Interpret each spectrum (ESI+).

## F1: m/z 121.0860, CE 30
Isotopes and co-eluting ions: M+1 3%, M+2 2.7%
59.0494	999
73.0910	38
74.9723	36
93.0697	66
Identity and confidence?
[M+H]+ of C5H12O3; best candidate, uncertain: 2-(2-Methoxyethoxy)ethanol, COCCOCCO. Observed at 292 s.
Candidates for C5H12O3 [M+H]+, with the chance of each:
  2-(2-Methoxyethoxy)ethanol, COCCOCCO (0.64)
  none of these (0.36)

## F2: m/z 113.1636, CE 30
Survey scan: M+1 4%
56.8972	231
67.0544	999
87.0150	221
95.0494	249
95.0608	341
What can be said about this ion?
No confident formula. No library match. Observed at 292 s.

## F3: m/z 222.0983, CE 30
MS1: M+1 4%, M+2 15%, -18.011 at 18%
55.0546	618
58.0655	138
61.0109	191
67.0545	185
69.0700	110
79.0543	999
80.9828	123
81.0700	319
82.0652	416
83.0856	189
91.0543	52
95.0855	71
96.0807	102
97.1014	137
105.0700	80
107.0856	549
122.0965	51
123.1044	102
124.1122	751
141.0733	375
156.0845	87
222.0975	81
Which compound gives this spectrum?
Main product ions: 124.1122 C8H14N+, 107.0856 C8H11+, 79.0543 C6H7+, 55.0546 C4H7+. Tentative composition C9H20NOS2+. Observed at 293 s.
Candidates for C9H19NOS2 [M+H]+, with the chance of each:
  N-hydroxy-8-methylsulfanyloctanethioamide, CSCCCCCCCC(S)=NO (in silico) (0.12)
  none of these (0.88)

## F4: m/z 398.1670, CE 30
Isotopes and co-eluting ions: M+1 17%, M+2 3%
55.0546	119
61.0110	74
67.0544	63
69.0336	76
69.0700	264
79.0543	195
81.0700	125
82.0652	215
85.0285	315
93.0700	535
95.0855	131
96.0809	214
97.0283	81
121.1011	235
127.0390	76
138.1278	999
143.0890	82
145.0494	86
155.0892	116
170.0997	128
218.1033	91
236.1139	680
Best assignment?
Mass differences fit C6H10O5 to 236.1139. Main product ions: 138.1278 C9H16N+, 93.0700 C7H9+. Tentatively 8-methylthiooctylglucosinolate, CSCCCCCCCCC(=NO)SC1OC(CO)C(O)C(O)C1O or a related isomer (C16H31NO6S2, [M+H]+). Class: Organooxygen compounds. Observed at 294 s.
Candidates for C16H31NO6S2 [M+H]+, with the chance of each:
  8-methylthiooctylglucosinolate, CSCCCCCCCCC(=NO)SC1OC(CO)C(O)C(O)C1O (0.32)
  none of these (0.68)

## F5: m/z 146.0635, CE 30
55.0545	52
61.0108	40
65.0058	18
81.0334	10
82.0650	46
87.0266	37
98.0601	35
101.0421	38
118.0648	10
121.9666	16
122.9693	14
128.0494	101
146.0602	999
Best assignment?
Mass differences fit CH3NO to 101.0421, CH4S to 98.0601. By mass alone: 98.0601 C5H8NO+, 82.0650 C5H8N+, 55.0545 C4H7+. No confident formula. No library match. Observed at 294 s.

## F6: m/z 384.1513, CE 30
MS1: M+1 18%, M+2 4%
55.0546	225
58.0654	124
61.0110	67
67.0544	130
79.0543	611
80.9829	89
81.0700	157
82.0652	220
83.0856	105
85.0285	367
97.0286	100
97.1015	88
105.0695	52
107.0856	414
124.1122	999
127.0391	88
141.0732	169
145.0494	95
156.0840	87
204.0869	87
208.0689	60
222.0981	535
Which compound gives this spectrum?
Mass differences fit C6H10O5 to 222.0981. Fragment formulas: 124.1122 C8H14N+, 107.0856 C8H11+, 85.0285 C4H5O2+, 79.0543 C6H7+. [M+H]+ of C15H29NO6S2; best candidate, uncertain: CSCCCCCCCC(=NO)SC1OC(CO)C(O)C(O)C1O. Observed at 294 s.
Candidates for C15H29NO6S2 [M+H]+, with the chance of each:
  CSCCCCCCCC(=NO)SC1OC(CO)C(O)C(O)C1O (0.50)
  none of these (0.50)

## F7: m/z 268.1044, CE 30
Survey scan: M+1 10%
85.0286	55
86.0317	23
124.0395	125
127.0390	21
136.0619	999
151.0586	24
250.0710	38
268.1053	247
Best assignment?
Mass differences fit C5H8O4 to 136.0619. Assigned ions: 136.0619 C5H6N5+, 124.0395 C6H6NO2+, 85.0286 C4H5O2+. Likely Adenosine, Nc1ncnc2c1ncn2C1OC(CO)C(O)C1O (C10H13N5O4, [M+H]+). Observed at 294 s.
Candidates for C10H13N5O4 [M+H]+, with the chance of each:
  Adenosine, Nc1ncnc2c1ncn2C1OC(CO)C(O)C1O (0.79)
  none of these (0.21)

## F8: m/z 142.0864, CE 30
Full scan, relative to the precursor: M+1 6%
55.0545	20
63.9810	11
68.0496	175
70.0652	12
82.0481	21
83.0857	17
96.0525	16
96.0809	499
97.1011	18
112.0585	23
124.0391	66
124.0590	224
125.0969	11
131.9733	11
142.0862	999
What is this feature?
Mass differences fit CH2O2 to 96.0809. Fragment formulas: 96.0809 C6H10N+, 68.0496 C4H6N+, 55.0545 C4H7+. Ion C7H12NO2+, likely [M+H]+ of C7H11NO2; structure open. Observed at 296 s.
Candidates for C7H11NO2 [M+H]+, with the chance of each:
  1-ethenylpyrrolidine-2-carboxylic acid, C=CN1CCCC1C(=O)O (0.07)
  2-azabicyclo[2.2.1]heptane-3-carboxylic acid, O=C(O)C1NC2CCC1C2 (0.04)
  none of these (0.89)

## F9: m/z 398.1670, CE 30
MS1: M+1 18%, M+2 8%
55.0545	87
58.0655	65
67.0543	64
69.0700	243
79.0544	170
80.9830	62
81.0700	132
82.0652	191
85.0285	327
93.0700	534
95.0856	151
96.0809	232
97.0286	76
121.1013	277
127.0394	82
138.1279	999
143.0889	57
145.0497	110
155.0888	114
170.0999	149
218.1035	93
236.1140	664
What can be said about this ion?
Mass differences fit C6H10O5 to 236.1140. Main product ions: 138.1279 C9H16N+, 121.1013 C9H13+, 93.0700 C7H9+, 85.0285 C4H5O2+. Tentatively 8-methylthiooctylglucosinolate, CSCCCCCCCCC(=NO)SC1OC(CO)C(O)C(O)C1O or a related isomer (C16H31NO6S2, [M+H]+). Class: Organooxygen compounds. Observed at 297 s.
Candidates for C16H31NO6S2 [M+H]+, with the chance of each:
  8-methylthiooctylglucosinolate, CSCCCCCCCCC(=NO)SC1OC(CO)C(O)C(O)C1O (0.32)
  none of these (0.68)

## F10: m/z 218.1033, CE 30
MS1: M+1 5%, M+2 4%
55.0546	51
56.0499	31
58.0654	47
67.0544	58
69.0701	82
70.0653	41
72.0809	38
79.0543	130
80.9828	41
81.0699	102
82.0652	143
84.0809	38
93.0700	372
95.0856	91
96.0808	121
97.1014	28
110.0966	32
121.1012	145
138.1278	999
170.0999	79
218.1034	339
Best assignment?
Fragments: 138.1278 C9H16N+, 121.1012 C9H13+, 96.0808 C6H10N+, 93.0700 C7H9+, 82.0652 C5H8N+, 79.0543 C6H7+. Ion C10H20NS2+, likely [M+H]+ of C10H19NS2; structure open. Observed at 299 s.

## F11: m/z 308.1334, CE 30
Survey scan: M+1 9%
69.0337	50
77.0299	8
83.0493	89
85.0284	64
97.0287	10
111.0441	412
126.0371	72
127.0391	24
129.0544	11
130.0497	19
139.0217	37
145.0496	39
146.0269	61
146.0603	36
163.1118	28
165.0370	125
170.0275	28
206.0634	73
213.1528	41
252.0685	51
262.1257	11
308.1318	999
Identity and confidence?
By mass alone: 145.0496 C6H9O4+, 111.0441 C6H7O2+, 85.0284 C4H5O2+, 83.0493 C5H7O+, 69.0337 C4H5O+. No confident formula. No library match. Observed at 299 s.

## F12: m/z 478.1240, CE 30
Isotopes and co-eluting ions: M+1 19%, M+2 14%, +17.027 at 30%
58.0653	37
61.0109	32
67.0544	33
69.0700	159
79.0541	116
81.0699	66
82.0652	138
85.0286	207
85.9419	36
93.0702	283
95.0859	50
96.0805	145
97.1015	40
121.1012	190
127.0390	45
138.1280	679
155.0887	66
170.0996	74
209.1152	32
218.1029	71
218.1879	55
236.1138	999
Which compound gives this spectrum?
[M+H]+ of C16H31NO9S3; best candidate, uncertain: (Methylsulfanyl)octyl glucosinolate, CSCCCCCCCCC(=NOS(=O)(=O)O)SC1OC(CO)C(O)C(O)C1O. Class: Organooxygen compounds. Observed at 299 s.
Candidates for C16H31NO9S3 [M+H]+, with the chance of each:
  (Methylsulfanyl)octyl glucosinolate, CSCCCCCCCCC(=NOS(=O)(=O)O)SC1OC(CO)C(O)C(O)C1O (0.53)
  none of these (0.47)

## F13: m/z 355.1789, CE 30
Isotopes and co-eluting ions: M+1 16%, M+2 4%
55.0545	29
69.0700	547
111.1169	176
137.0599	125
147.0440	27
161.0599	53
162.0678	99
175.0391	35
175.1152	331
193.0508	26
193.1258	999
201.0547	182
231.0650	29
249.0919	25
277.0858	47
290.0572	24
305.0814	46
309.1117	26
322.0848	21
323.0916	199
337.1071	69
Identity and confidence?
Mass differences fit C6H10O5 to 193.1258, C6H12O6 to 175.1152. Tentative composition C14H28NO9+. The selected precursor is its M+1 isotope peak. Observed at 300 s.

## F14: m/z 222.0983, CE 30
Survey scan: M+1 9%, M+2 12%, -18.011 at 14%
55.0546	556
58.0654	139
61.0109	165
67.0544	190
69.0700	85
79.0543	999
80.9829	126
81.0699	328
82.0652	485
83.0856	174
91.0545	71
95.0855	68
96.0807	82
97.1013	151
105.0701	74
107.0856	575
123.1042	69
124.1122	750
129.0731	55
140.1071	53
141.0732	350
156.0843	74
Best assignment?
Assigned ions: 124.1122 C8H14N+, 107.0856 C8H11+, 79.0543 C6H7+, 55.0546 C4H7+. Tentative composition C9H20NOS2+. Observed at 300 s.
Candidates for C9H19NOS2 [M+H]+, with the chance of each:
  N-hydroxy-8-methylsulfanyloctanethioamide, CSCCCCCCCC(S)=NO (in silico) (0.12)
  none of these (0.88)

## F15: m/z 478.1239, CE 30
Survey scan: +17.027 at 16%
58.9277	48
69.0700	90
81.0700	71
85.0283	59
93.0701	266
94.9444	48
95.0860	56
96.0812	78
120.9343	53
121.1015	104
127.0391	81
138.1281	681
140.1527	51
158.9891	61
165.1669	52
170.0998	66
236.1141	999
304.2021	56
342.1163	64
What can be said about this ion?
[M+H]+ of C16H31NO9S3; best candidate, uncertain: (Methylsulfanyl)octyl glucosinolate, CSCCCCCCCCC(=NOS(=O)(=O)O)SC1OC(CO)C(O)C(O)C1O. Class: Organooxygen compounds. Observed at 303 s.
Candidates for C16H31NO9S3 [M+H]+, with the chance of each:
  (Methylsulfanyl)octyl glucosinolate, CSCCCCCCCCC(=NOS(=O)(=O)O)SC1OC(CO)C(O)C(O)C1O (0.52)
  none of these (0.48)

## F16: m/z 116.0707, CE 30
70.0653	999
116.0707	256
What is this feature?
Mass differences fit CH2O2 to 70.0653. Tentatively Proline, O=C(O)C1CCCN1 or a related isomer (C5H9NO2, [M+H]+). Class: Carboxylic acids and derivatives. Observed at 304 s.
Candidates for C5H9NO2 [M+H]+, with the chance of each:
  Proline, O=C(O)C1CCCN1 (0.45)
  none of these (0.55)

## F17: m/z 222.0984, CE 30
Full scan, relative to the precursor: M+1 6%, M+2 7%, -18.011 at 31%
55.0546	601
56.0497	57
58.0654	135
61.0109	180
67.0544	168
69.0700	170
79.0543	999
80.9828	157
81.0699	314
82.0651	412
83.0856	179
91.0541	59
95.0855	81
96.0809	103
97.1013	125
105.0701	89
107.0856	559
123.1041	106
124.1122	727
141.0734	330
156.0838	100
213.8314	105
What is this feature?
Fragments: 124.1122 C8H14N+, 79.0543 C6H7+. Tentative composition C9H20NOS2+. Observed at 304 s.
Candidates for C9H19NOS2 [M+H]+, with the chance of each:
  N-hydroxy-8-methylsulfanyloctanethioamide, CSCCCCCCCC(S)=NO (in silico) (0.12)
  none of these (0.88)

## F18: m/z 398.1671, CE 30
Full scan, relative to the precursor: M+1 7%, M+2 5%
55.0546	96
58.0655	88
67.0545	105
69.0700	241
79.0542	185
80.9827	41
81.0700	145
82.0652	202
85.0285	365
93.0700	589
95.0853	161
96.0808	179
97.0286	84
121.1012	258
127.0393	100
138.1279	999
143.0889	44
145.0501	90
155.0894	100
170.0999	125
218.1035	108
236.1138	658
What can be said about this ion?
Mass differences fit C6H10O5 to 236.1138, C6H12O6 to 218.1035. Main product ions: 138.1279 C9H16N+, 93.0700 C7H9+. Tentatively 8-methylthiooctylglucosinolate, CSCCCCCCCCC(=NO)SC1OC(CO)C(O)C(O)C1O or a related isomer (C16H31NO6S2, [M+H]+). Class: Organooxygen compounds. Observed at 304 s.
Candidates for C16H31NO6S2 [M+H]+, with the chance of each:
  8-methylthiooctylglucosinolate, CSCCCCCCCCC(=NO)SC1OC(CO)C(O)C(O)C1O (0.32)
  none of these (0.68)

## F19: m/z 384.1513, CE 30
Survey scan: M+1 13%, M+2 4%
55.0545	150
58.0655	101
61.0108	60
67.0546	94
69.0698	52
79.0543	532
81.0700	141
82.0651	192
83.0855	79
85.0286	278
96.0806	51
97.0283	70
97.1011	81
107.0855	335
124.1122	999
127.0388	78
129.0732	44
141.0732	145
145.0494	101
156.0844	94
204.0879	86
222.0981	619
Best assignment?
Mass differences fit C6H10O5 to 222.0981. Main product ions: 124.1122 C8H14N+, 107.0855 C8H11+, 85.0286 C4H5O2+, 79.0543 C6H7+. [M+H]+ of C15H29NO6S2; best candidate, uncertain: CSCCCCCCCC(=NO)SC1OC(CO)C(O)C(O)C1O. Observed at 304 s.
Candidates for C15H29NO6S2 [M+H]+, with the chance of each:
  CSCCCCCCCC(=NO)SC1OC(CO)C(O)C(O)C1O (0.50)
  none of these (0.50)

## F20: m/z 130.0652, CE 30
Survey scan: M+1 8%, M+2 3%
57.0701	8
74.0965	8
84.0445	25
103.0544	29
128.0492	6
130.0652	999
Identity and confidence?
Mass differences fit HCN to 103.0544. Tentative composition C9H8N+. Observed at 306 s.

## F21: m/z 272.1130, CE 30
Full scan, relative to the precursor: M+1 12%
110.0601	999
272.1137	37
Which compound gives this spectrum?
Mass differences fit C6H10O5 to 110.0601. Tentative composition C12H18NO6+. Observed at 306 s.
Candidates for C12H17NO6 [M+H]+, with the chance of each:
  P-aminophenyl-alpha-galactopyranoside, Nc1ccc(OC2OC(CO)C(O)C(O)C2O)cc1 (0.13)
  none of these (0.87)

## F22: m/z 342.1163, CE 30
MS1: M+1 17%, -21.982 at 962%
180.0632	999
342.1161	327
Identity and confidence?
Mass differences fit C6H10O5 to 180.0632. Tentative composition C13H21NNaO8+. Observed at 306 s.

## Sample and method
Organism or sample type: Arabidopsis thaliana
Acquired on: Thermo Q Exactive HF hybrid Orbitrap
Material: plant tissue
Method: HILIC amide, positive mode
Title: Arabidopsis Nit1 knockout metabolomics
Repository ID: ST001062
